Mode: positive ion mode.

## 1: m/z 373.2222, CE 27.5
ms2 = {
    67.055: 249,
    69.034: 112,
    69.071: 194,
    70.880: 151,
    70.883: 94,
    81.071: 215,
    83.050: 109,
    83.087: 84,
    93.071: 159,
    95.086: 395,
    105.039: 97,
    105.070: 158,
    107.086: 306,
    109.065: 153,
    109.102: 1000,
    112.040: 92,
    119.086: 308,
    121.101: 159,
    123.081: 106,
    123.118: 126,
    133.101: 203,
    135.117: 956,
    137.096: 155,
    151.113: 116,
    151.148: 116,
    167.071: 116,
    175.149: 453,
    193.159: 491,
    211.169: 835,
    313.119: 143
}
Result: Ion C19H33O7+, likely [M+H]+ of C19H32O7; structure open. Class: Fatty Acyls.
Fragment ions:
67.055 C5H7+
69.034 C4H5O+
69.071 C5H9+
81.071 C6H9+
83.050 C5H7O+
93.071 C7H9+
95.086 C7H11+
105.070 C8H9+
107.086 C8H11+
109.065 C7H9O+
109.102 C8H13+
119.086 C9H11+
121.101 C9H13+
123.081 C8H11O+
123.118 C9H15+
133.101 C10H13+
135.117 C10H15+
137.096 C9H13O+
151.113 C10H15O+
151.148 C11H19+
167.071 C9H11O3+
175.149 C13H19+ (loss of C6H14O7)
193.159 C13H21O+ (loss of C6H12O6)
211.169 C13H23O2+ (loss of C6H10O5)
Candidates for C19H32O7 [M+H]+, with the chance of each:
CC1=CC(=O)CC(C)(C)C1CCC(C)OC1OC(CO)C(O)C(O)C1O 0.12
other 0.88

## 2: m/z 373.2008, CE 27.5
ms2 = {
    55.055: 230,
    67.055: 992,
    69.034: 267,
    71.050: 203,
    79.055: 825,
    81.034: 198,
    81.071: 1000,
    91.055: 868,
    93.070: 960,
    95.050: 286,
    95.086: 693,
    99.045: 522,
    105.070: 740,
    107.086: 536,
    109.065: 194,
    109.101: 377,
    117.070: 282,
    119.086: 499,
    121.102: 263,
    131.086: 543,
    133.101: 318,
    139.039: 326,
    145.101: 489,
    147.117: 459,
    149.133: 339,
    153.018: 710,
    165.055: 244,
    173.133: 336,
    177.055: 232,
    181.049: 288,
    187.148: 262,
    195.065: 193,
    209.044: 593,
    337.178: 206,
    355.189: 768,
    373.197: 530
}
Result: Small ions: 173.133 C13H17+, 153.018 C7H5O4+, 149.133 C11H17+, 147.117 C11H15+, 145.101 C11H13+, 139.039 C7H7O3+, 133.101 C10H13+, 131.086 C10H11+, 121.102 C9H13+, 119.086 C9H11+, 117.070 C9H9+, 109.101 C8H13+, 109.065 C7H9O+, 107.086 C8H11+, 105.070 C8H9+, 99.045 C5H7O2+, 95.086 C7H11+, 95.050 C6H7O+, 93.070 C7H9+, 91.055 C7H7+, 81.034 C5H5O+. Commonly read as 91.055 (benzyl or tropylium), though other structures fit.

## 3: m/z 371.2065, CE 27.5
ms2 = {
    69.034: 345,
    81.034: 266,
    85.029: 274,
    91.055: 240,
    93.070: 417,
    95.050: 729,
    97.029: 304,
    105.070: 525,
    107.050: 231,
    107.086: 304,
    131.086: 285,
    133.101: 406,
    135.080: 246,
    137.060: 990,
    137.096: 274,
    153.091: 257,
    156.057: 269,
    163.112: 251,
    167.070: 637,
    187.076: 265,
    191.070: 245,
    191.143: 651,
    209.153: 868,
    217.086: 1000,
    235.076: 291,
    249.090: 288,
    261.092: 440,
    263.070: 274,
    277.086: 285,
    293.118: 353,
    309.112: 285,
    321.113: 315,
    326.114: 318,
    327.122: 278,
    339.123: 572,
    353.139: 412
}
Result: Ion C19H31O7+, likely [M+H]+ of C19H30O7; structure open.
Fragment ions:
69.034 C4H5O+
81.034 C5H5O+
85.029 C4H5O2+
91.055 C7H7+
93.070 C7H9+
95.050 C6H7O+
97.029 C5H5O2+
105.070 C8H9+
107.050 C7H7O+
107.086 C8H11+
131.086 C10H11+
133.101 C10H13+
135.080 C9H11O+
137.060 C8H9O2+
137.096 C9H13O+
153.091 C9H13O2+
156.057 C11H8O+•
163.112 C11H15O+
167.070 C9H11O3+
187.076 C12H11O2+ (loss of C7H20O5)
191.070 C11H11O3+ (loss of C8H20O4)
191.143 C13H19O+ (loss of C6H12O6)
209.153 C13H21O2+ (loss of C6H10O5)

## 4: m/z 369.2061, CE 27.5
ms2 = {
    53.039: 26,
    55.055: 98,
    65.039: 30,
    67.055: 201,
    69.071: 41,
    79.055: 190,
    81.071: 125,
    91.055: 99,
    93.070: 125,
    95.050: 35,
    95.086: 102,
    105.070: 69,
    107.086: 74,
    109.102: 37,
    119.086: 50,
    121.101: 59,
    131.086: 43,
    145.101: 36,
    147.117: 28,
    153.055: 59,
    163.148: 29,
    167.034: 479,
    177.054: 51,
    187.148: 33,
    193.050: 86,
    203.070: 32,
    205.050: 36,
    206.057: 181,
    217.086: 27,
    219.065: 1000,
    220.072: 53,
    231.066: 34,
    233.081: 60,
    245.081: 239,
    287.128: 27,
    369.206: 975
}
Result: Ion C23H29O4+, likely [M+H]+ of C23H28O4; structure open.
Fragment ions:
55.055 C4H7+
67.055 C5H7+
69.071 C5H9+
79.055 C6H7+
81.071 C6H9+
91.055 C7H7+
93.070 C7H9+
95.086 C7H11+
105.070 C8H9+
107.086 C8H11+
119.086 C9H11+
121.101 C9H13+
131.086 C10H11+
153.055 C8H9O3+
167.034 C8H7O4+
177.054 C10H9O3+ (loss of C13H20O)
193.050 C10H9O4+ (loss of C13H20)
206.057 C11H10O4+•
219.065 C12H11O4+ (loss of C11H18)
233.081 C13H13O4+ (loss of C10H16)
245.081 C14H13O4+ (loss of C9H16)
369.206 C23H29O4+ precursor

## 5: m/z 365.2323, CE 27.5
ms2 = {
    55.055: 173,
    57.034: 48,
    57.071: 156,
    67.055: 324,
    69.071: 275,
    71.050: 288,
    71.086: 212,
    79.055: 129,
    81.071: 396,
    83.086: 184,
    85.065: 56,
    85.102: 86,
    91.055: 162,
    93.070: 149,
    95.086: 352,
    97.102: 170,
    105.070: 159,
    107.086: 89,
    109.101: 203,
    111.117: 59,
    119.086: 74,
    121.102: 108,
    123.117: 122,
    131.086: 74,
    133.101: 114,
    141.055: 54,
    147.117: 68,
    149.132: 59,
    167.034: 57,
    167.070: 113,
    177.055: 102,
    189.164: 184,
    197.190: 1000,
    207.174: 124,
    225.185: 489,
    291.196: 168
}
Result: Ion C21H33O5+, likely [M+H]+ of C21H32O5; structure open.
Fragment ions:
55.055 C4H7+
57.034 C3H5O+
57.071 C4H9+
67.055 C5H7+
69.071 C5H9+
71.050 C4H7O+
71.086 C5H11+
79.055 C6H7+
81.071 C6H9+
83.086 C6H11+
85.065 C5H9O+
85.102 C6H13+
91.055 C7H7+
93.070 C7H9+
95.086 C7H11+
97.102 C7H13+
105.070 C8H9+
107.086 C8H11+
109.101 C8H13+
111.117 C8H15+
119.086 C9H11+
121.102 C9H13+
123.117 C9H15+
131.086 C10H11+
133.101 C10H13+
141.055 C7H9O3+
147.117 C11H15+
149.132 C11H17+
167.034 C8H7O4+ (loss of C13H26O)
167.070 C9H11O3+ (loss of C12H22O2)
177.055 C10H9O3+ (loss of C11H24O2)
189.164 C14H21+ (loss of C7H12O5)
197.190 C13H25O+ (loss of C8H8O4)
207.174 C14H23O+ (loss of C7H10O4)
225.185 C14H25O2+ (loss of C7H8O3)
291.196 C18H27O3+ (loss of C3H6O2)

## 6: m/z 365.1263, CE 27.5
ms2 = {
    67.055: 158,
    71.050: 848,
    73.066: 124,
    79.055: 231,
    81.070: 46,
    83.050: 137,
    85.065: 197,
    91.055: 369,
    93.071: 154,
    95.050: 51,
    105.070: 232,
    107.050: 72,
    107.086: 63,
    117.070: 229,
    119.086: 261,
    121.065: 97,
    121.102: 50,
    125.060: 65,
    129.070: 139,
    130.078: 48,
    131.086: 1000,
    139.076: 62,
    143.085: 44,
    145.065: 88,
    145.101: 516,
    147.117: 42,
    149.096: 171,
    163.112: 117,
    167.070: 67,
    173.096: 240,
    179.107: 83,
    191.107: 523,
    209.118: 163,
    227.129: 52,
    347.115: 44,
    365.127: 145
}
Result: Small ions: 163.112 C11H15O+, 149.096 C10H13O+, 145.101 C11H13+, 139.076 C8H11O2+, 131.086 C10H11+, 129.070 C10H9+, 125.060 C7H9O2+, 121.065 C8H9O+, 119.086 C9H11+, 117.070 C9H9+, 107.086 C8H11+, 107.050 C7H7O+, 105.070 C8H9+, 95.050 C6H7O+, 93.071 C7H9+, 91.055 C7H7+. Commonly read as 91.055 (benzyl or tropylium), though other structures fit.

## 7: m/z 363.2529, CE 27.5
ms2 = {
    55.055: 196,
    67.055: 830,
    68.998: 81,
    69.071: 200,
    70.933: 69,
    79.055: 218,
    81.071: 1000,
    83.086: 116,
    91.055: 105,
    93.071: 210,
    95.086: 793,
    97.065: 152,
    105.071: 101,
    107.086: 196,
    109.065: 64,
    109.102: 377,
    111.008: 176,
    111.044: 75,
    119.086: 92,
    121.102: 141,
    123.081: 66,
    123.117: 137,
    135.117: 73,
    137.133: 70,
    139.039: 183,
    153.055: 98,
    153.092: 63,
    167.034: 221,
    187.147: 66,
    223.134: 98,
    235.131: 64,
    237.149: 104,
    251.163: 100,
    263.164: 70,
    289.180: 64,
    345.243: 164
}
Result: Ion C22H35O4+, likely [M+H]+ of C22H34O4; structure open.
Fragment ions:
55.055 C4H7+
67.055 C5H7+
68.998 C3HO2+
69.071 C5H9+
79.055 C6H7+
81.071 C6H9+
83.086 C6H11+
91.055 C7H7+
93.071 C7H9+
95.086 C7H11+
97.065 C6H9O+
105.071 C8H9+
107.086 C8H11+
109.065 C7H9O+
109.102 C8H13+
111.008 C5H3O3+
111.044 C6H7O2+
119.086 C9H11+
121.102 C9H13+
123.081 C8H11O+
123.117 C9H15+
135.117 C10H15+
137.133 C10H17+
139.039 C7H7O3+
153.055 C8H9O3+
153.092 C9H13O2+
167.034 C8H7O4+ (loss of C14H28)
223.134 C13H19O3+ (loss of C9H16O)
237.149 C14H21O3+ (loss of C8H14O)
263.164 C16H23O3+ (loss of C6H12O)
289.180 C18H25O3+ (loss of C4H10O)
345.243 C22H33O3+ (loss of H2O)
Candidates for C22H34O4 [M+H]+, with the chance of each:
CC=CC=CCCCCCCCCCCC(=O)C1=C(O)C(O)CCC1=O 0.06
O=c1cc(O)cc(CCCCCCCC=CCC=CCCCCCO)o1 (in silico) 0.05
O=C1CCCCCCCCCCCCCCCCc2cc(O)c1c(=O)o2 0.04
other 0.85

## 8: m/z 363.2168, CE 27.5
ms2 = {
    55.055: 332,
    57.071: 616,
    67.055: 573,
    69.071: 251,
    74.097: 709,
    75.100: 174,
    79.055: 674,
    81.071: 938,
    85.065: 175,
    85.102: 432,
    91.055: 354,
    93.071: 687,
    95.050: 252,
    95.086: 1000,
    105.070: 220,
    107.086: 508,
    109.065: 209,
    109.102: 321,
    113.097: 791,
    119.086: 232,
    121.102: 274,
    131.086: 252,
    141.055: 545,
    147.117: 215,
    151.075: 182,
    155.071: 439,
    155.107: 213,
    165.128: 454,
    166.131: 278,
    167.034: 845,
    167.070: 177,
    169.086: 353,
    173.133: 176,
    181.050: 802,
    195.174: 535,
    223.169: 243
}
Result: Ion C21H31O5+, likely [M+H]+ of C21H30O5; structure open.
Fragment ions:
55.055 C4H7+
57.071 C4H9+
67.055 C5H7+
69.071 C5H9+
79.055 C6H7+
81.071 C6H9+
85.065 C5H9O+
85.102 C6H13+
91.055 C7H7+
93.071 C7H9+
95.050 C6H7O+
95.086 C7H11+
105.070 C8H9+
107.086 C8H11+
109.065 C7H9O+
109.102 C8H13+
113.097 C7H13O+
119.086 C9H11+
121.102 C9H13+
131.086 C10H11+
141.055 C7H9O3+
147.117 C11H15+
151.075 C9H11O2+
155.071 C8H11O3+
155.107 C9H15O2+
165.128 C11H17O+ (loss of C10H14O4)
167.034 C8H7O4+ (loss of C13H24O)
167.070 C9H11O3+ (loss of C12H20O2)
169.086 C9H13O3+ (loss of C12H18O2)
173.133 C13H17+ (loss of C8H14O5)
181.050 C9H9O4+ (loss of C12H22O)
195.174 C13H23O+ (loss of C8H8O4)
223.169 C14H23O2+ (loss of C7H8O3)

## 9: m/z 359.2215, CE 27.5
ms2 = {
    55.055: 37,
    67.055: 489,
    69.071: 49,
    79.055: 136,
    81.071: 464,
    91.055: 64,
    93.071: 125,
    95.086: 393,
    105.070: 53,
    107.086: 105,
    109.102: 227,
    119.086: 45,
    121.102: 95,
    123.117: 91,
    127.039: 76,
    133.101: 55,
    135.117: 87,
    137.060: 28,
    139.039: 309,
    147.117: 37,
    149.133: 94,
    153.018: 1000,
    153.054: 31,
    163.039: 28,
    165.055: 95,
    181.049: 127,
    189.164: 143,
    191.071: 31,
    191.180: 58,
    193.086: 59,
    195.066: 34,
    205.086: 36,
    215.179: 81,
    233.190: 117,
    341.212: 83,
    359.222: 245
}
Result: Ion C22H31O4+, likely [M+H]+ of C22H30O4; structure open.
Fragment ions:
67.055 C5H7+
69.071 C5H9+
79.055 C6H7+
81.071 C6H9+
91.055 C7H7+
93.071 C7H9+
95.086 C7H11+
105.070 C8H9+
107.086 C8H11+
109.102 C8H13+
119.086 C9H11+
121.102 C9H13+
123.117 C9H15+
127.039 C6H7O3+
133.101 C10H13+
135.117 C10H15+
139.039 C7H7O3+
149.133 C11H17+
153.018 C7H5O4+
165.055 C9H9O3+ (loss of C13H22O)
181.049 C9H9O4+ (loss of C13H22)
189.164 C14H21+ (loss of C8H10O4)
191.180 C14H23+ (loss of C8H8O4)
193.086 C11H13O3+ (loss of C11H18O)
215.179 C16H23+ (loss of C6H8O4)
233.190 C16H25O+ (loss of C6H6O3)
341.212 C22H29O3+ (loss of H2O)
359.222 C22H31O4+ precursor
Candidates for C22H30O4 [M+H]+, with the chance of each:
CCC=CCC=CCC=CCCCCCC(=O)c1c(O)cc(O)cc1O (in silico) 0.14
other 0.86

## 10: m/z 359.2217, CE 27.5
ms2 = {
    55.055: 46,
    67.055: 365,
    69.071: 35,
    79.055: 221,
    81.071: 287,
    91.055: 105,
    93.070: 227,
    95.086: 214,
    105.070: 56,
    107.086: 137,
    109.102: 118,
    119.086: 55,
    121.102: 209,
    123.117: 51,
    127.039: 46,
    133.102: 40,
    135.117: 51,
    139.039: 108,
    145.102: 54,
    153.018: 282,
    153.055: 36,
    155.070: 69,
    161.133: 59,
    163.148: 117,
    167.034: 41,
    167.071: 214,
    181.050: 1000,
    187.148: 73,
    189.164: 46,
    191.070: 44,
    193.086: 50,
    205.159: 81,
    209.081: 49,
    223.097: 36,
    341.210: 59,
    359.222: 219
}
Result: Ion C22H31O4+, likely [M+H]+ of C22H30O4; structure open.
Fragment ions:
55.055 C4H7+
67.055 C5H7+
79.055 C6H7+
81.071 C6H9+
91.055 C7H7+
93.070 C7H9+
95.086 C7H11+
105.070 C8H9+
107.086 C8H11+
109.102 C8H13+
119.086 C9H11+
121.102 C9H13+
123.117 C9H15+
127.039 C6H7O3+
133.102 C10H13+
135.117 C10H15+
139.039 C7H7O3+
145.102 C11H13+
153.018 C7H5O4+
155.070 C8H11O3+
161.133 C12H17+ (loss of C10H14O4)
163.148 C12H19+ (loss of C10H12O4)
167.034 C8H7O4+ (loss of C14H24)
167.071 C9H11O3+ (loss of C13H20O)
181.050 C9H9O4+ (loss of C13H22)
187.148 C14H19+ (loss of C8H12O4)
189.164 C14H21+ (loss of C8H10O4)
191.070 C11H11O3+ (loss of C11H20O)
193.086 C11H13O3+ (loss of C11H18O)
205.159 C14H21O+ (loss of C8H10O3)
209.081 C11H13O4+ (loss of C11H18)
359.222 C22H31O4+ precursor

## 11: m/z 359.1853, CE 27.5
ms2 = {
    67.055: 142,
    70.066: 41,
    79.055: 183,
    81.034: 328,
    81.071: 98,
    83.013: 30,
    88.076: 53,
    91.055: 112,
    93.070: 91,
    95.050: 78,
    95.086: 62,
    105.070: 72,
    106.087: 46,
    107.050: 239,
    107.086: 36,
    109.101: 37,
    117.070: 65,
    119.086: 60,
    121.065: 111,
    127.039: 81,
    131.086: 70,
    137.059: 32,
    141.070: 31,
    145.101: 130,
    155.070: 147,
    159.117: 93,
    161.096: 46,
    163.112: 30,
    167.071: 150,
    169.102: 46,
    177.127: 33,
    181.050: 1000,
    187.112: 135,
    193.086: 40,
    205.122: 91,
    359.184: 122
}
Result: Ion C21H27O5+, likely [M+H]+ of C21H26O5; structure open. Class: Organooxygen compounds.
Fragment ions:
67.055 C5H7+
79.055 C6H7+
81.034 C5H5O+
81.071 C6H9+
91.055 C7H7+
93.070 C7H9+
95.050 C6H7O+
95.086 C7H11+
105.070 C8H9+
107.050 C7H7O+
117.070 C9H9+
119.086 C9H11+
121.065 C8H9O+
127.039 C6H7O3+
131.086 C10H11+
145.101 C11H13+
155.070 C8H11O3+
159.117 C12H15+
161.096 C11H13O+ (loss of C10H14O4)
167.071 C9H11O3+ (loss of C12H16O2)
169.102 C13H13+ (loss of C8H14O5)
181.050 C9H9O4+ (loss of C12H18O)
187.112 C13H15O+ (loss of C8H12O4)
193.086 C11H13O3+ (loss of C10H14O2)
205.122 C13H17O2+ (loss of C8H10O3)
359.184 C21H27O5+ precursor
Candidates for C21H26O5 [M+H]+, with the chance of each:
COc1cc(O)c(C(=O)CCCCCCC=Cc2ccco2)c(OC)c1 (in silico) 0.16
other 0.84

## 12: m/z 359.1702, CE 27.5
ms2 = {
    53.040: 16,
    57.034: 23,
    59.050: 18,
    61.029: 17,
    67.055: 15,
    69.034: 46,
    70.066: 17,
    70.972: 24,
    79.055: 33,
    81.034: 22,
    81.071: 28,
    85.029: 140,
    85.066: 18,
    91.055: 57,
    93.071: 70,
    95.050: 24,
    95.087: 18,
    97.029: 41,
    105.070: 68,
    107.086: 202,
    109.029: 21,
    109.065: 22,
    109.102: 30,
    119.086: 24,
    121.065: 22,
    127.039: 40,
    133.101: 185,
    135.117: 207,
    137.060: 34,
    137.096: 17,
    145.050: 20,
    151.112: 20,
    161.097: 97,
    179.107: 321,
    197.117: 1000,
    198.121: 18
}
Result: [M+H]+ of C17H26O8; a weak lead is CC1(C)CC(OC2OC(CO)C(O)C(O)C2O)CC2(C)OC(=O)C=C12 or something close to it. Class: Organooxygen compounds.
Fragment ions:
69.034 C4H5O+
85.029 C4H5O2+
91.055 C7H7+
93.071 C7H9+
97.029 C5H5O2+
105.070 C8H9+
107.086 C8H11+
127.039 C6H7O3+
133.101 C10H13+
135.117 C10H15+
161.097 C11H13O+ (loss of C6H14O7)
179.107 C11H15O2+ (loss of C6H12O6)
197.117 C11H17O3+ (loss of C6H10O5)
Candidates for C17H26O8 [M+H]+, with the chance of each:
CC1(C)CC(OC2OC(CO)C(O)C(O)C2O)CC2(C)OC(=O)C=C12 0.60
other 0.40

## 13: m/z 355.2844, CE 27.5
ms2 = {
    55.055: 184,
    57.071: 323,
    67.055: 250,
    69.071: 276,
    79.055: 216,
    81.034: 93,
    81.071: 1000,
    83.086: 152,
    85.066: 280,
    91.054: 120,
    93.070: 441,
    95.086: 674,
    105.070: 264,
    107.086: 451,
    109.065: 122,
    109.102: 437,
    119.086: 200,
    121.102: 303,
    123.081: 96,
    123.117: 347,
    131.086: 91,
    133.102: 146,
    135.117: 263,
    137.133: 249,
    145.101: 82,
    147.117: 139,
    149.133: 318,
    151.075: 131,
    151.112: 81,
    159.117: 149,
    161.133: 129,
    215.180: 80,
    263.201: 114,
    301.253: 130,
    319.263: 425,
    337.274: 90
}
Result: Ion C21H39O4+, likely [M+H]+ of C21H38O4; structure open.
Fragment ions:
55.055 C4H7+
57.071 C4H9+
67.055 C5H7+
69.071 C5H9+
79.055 C6H7+
81.034 C5H5O+
81.071 C6H9+
83.086 C6H11+
85.066 C5H9O+
91.054 C7H7+
93.070 C7H9+
95.086 C7H11+
105.070 C8H9+
107.086 C8H11+
109.065 C7H9O+
109.102 C8H13+
119.086 C9H11+
121.102 C9H13+
123.081 C8H11O+
123.117 C9H15+
131.086 C10H11+
133.102 C10H13+
135.117 C10H15+
137.133 C10H17+
145.101 C11H13+
147.117 C11H15+
149.133 C11H17+
151.075 C9H11O2+
151.112 C10H15O+
159.117 C12H15+ (loss of C9H24O4)
161.133 C12H17+ (loss of C9H22O4)
301.253 C21H33O+ (loss of 3 H2O)
319.263 C21H35O2+ (loss of 2 H2O)
337.274 C21H37O3+ (loss of H2O)

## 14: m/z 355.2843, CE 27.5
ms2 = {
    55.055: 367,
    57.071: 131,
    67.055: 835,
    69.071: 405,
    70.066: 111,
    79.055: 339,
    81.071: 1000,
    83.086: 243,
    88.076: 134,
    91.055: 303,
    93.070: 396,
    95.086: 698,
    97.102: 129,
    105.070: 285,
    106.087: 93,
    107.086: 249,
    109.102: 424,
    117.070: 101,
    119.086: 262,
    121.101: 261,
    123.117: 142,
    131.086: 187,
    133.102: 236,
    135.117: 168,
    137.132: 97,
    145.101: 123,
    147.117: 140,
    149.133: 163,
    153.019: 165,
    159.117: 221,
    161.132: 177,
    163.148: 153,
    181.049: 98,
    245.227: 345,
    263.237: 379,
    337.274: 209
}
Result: Neutral losses: H2O to 337.274. Small ions: 163.148 C12H19+, 149.133 C11H17+, 147.117 C11H15+, 145.101 C11H13+, 137.132 C10H17+, 135.117 C10H15+, 133.102 C10H13+, 131.086 C10H11+, 123.117 C9H15+, 121.101 C9H13+, 119.086 C9H11+, 117.070 C9H9+, 109.102 C8H13+, 107.086 C8H11+, 106.087 C4H12NO2+, 105.070 C8H9+, 97.102 C7H13+, 95.086 C7H11+, 93.070 C7H9+, 91.055 C7H7+, 83.086 C6H11+. Commonly read as 91.055 (benzyl or tropylium), though other structures fit.

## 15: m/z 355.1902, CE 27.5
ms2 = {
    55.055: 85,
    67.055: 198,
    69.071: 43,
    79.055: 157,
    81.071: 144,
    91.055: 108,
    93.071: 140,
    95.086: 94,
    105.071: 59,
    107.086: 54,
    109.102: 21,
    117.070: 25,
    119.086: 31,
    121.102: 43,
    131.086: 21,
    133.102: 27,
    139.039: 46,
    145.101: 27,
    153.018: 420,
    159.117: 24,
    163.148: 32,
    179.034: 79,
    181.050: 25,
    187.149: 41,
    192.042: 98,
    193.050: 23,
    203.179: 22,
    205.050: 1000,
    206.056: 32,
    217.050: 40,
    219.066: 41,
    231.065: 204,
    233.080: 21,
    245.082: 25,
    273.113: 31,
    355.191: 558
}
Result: Ion C22H27O4+, likely [M+H]+ of C22H26O4; structure open.
Fragment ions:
55.055 C4H7+
67.055 C5H7+
69.071 C5H9+
79.055 C6H7+
81.071 C6H9+
91.055 C7H7+
93.071 C7H9+
95.086 C7H11+
105.071 C8H9+
107.086 C8H11+
121.102 C9H13+
139.039 C7H7O3+
153.018 C7H5O4+
179.034 C9H7O4+ (loss of C13H20)
187.149 C14H19+ (loss of C8H8O4)
205.050 C11H9O4+ (loss of C11H18)
217.050 C12H9O4+ (loss of C10H18)
219.066 C12H11O4+ (loss of C10H16)
231.065 C13H11O4+ (loss of C9H16)
355.191 C22H27O4+ precursor
Candidates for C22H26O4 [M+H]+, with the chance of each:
CCC=CCC=CCC=CCCCc1cc(=O)c2c(O)cc(O)cc2o1 (in silico) 0.14
other 0.86

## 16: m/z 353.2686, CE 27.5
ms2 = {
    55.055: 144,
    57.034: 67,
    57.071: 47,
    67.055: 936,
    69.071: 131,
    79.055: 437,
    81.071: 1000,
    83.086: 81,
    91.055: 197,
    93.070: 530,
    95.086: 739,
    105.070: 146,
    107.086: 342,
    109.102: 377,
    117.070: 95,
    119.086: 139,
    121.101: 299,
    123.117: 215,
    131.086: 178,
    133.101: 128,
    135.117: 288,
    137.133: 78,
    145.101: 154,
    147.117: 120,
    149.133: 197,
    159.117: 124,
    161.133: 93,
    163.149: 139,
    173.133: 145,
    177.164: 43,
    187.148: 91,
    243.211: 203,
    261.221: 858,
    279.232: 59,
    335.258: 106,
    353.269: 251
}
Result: Tentatively the lipid MG 18:3 (C21H36O4, [M+H]+).
Fragment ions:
55.055 C4H7+
57.034 C3H5O+
57.071 C4H9+
67.055 C5H7+
69.071 C5H9+
79.055 C6H7+
81.071 C6H9+
83.086 C6H11+
91.055 C7H7+
93.070 C7H9+
95.086 C7H11+
105.070 C8H9+
107.086 C8H11+
109.102 C8H13+
117.070 C9H9+
119.086 C9H11+
121.101 C9H13+
123.117 C9H15+
131.086 C10H11+
133.101 C10H13+
135.117 C10H15+
137.133 C10H17+
145.101 C11H13+
147.117 C11H15+
149.133 C11H17+
159.117 C12H15+ (loss of C9H22O4)
161.133 C12H17+ (loss of C9H20O4)
163.149 C12H19+ (loss of C9H18O4)
173.133 C13H17+ (loss of C8H20O4)
177.164 C13H21+ (loss of C8H16O4)
187.148 C14H19+ (loss of C7H18O4)
243.211 C18H27+ (loss of C3H10O4)
261.221 C18H29O+ (loss of C3H8O3)
279.232 C18H31O2+ (loss of C3H6O2)
335.258 C21H35O3+ (loss of H2O)
353.269 C21H37O4+ precursor

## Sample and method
Source given for the study: Syzygium hancei
Mass spectrometer: Q Exactive
Study: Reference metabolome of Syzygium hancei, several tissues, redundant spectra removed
